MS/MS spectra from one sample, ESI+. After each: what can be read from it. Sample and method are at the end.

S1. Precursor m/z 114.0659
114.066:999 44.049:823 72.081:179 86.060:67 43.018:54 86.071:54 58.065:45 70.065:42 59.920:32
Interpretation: Likely Creatinine, CN1CC(=O)NC1=N (C4H7N3O, [M+H]+). Likely class: Carboxylic acids and derivatives. Elutes at 10.4 min. CE 50.
Peak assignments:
43.018: C2H3O+ (loss of C2H5N3)
44.049: C2H6N+ (loss of C2H2N2O)
58.065: C3H8N+ (loss of CN2O)
86.071: C3H8N3+ (loss of CO)
114.066: precursor
Chance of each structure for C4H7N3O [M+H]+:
0.87 Creatinine, CN1CC(=O)NC1=N
0.13 something else

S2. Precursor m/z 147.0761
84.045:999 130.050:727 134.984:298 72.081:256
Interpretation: Ion C5H11N2O3+, likely [M+H]+ of C5H10N2O3; structure open. Elutes at 10.4 min. CE 50.
Peak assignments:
72.081: C4H10N+ (loss of CHNO3)
84.045: C4H6NO+ (loss of CH5NO2)
130.050: C5H8NO3+ (loss of NH3)
Chance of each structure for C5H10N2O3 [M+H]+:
0.37 Glutamine, NC(=O)CCC(N)C(=O)O
0.63 something else

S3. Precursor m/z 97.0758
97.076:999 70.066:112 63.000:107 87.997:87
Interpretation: Tentative composition C5H9N2+. Elutes at 10.4 min. CE 50.

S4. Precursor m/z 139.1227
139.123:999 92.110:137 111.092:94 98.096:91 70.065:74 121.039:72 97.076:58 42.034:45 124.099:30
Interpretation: Ion formula C8H15N2+; adduct and structure open. Elutes at 10.4 min. CE 50.
Peak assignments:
42.034: C2H4N+ (loss of C6H11N)
70.065: C4H8N+ (loss of C4H7N)
97.076: C5H9N2+ (loss of C3H6)
98.096: C6H12N+ (loss of C2H3N)
111.092: C6H11N2+ (loss of C2H4)
139.123: precursor

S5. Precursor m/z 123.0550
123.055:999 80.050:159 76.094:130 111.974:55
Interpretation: Ion C6H7N2O+, likely [M+H]+ of C6H6N2O; structure open. Elutes at 10.4 min. CE 50.

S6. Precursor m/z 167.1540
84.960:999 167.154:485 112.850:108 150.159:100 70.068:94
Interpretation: Reads as inorganic or metal-containing ion. A better scan would help confirm this. The spectrum may be mixed. Elutes at 10.4 min. CE 50.

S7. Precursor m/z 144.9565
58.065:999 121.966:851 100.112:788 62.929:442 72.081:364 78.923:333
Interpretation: Reads as inorganic or metal-containing ion. The spectrum may be mixed. Elutes at 10.4 min. CE 50.

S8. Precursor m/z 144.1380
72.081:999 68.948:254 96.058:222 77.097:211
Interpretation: Ion C8H18NO+, likely [M+H]+ of C8H17NO; structure open. The spectrum may be mixed. Elutes at 10.4 min. CE 50.
Peak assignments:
72.081: C4H10N+ (loss of C4H8O)

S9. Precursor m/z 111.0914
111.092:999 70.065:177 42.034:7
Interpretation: Ion formula C6H11N2+; adduct and structure open. A better scan would help confirm this. Elutes at 10.4 min. CE 50.
Peak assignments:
42.034: C2H4N+ (loss of C4H7N)
70.065: C4H8N+ (loss of C2H3N)
111.092: precursor

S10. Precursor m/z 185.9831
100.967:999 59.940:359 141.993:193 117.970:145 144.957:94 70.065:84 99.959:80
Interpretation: Reads as inorganic or metal-containing ion. Elutes at 10.4 min. CE 50.

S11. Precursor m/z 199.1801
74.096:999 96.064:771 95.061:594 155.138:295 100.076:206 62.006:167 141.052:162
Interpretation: Ion C11H23N2O+, likely [M+H]+ of C11H22N2O; structure open. The spectrum may be mixed. Elutes at 10.4 min. CE 50.
Peak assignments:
74.096: C4H12N+
95.061: C5H7N2+
100.076: C5H10NO+ (loss of C6H13N)

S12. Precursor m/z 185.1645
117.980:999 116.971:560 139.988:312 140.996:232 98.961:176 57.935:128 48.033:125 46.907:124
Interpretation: Reads as inorganic or metal-containing ion. A better scan would help confirm this. The spectrum may be mixed. Elutes at 10.4 min. CE 50.

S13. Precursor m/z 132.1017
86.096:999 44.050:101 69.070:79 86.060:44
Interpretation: Likely Leucine, CC(C)CC(N)C(=O)O or a close isomer (C6H13NO2, [M+H]+). Likely class: Carboxylic acids and derivatives. Elutes at 10.4 min. CE 50.
Peak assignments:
44.050: C2H6N+ (loss of C4H8O2)
69.070: C5H9+ (loss of CH5NO2)
86.060: C4H8NO+ (loss of C2H6O)
86.096: C5H12N+ (loss of CH2O2)
Chance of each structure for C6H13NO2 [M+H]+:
0.83 Leucine, CC(C)CC(N)C(=O)O
0.17 something else

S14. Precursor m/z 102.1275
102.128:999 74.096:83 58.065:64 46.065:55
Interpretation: Likely Triethylamine, CCN(CC)CC (C6H15N, [M+H]+). Likely class: Organonitrogen compounds. Elutes at 10.4 min. CE 50.
Peak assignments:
46.065: C2H8N+ (loss of C4H8)
58.065: C3H8N+ (loss of C3H8)
74.096: C4H12N+ (loss of C2H4)
102.128: precursor
Chance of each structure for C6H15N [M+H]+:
0.71 Triethylamine, CCN(CC)CC
0.29 something else

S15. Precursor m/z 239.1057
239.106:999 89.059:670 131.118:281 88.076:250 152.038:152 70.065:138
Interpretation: Likely 4-(2-Hydroxyethyl)-1-piperazineethanesulfonic acid, O=S(=O)(O)CCN1CCN(CCO)CC1 (C8H18N2O4S, [M+H]+). Likely class: Diazinanes. The spectrum may be mixed. Elutes at 10.4 min. CE 50.
Peak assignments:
70.065: C4H8N+
88.076: C4H10NO+
89.059: C4H9O2+
131.118: C6H15N2O+ from *N1CCN(CCO)CC1
152.038: C4H10NO3S+ (loss of C4H9NO)
239.106: precursor
Chance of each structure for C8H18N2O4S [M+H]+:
0.86 4-(2-Hydroxyethyl)-1-piperazineethanesulfonic acid, O=S(=O)(O)CCN1CCN(CCO)CC1
0.14 something else

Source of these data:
Sample origin: Homo sapiens (uninfected)
Acquired on: Thermo Orbitrap Exploris 240
Sample metadata: dose: 41 µM; health: uninfected; material: red blood cells; time: 8 h; chromatography: HILIC; Atlantis Premier BEH Z-HILIC (100 x 2.1mm, 1.7um)
Study: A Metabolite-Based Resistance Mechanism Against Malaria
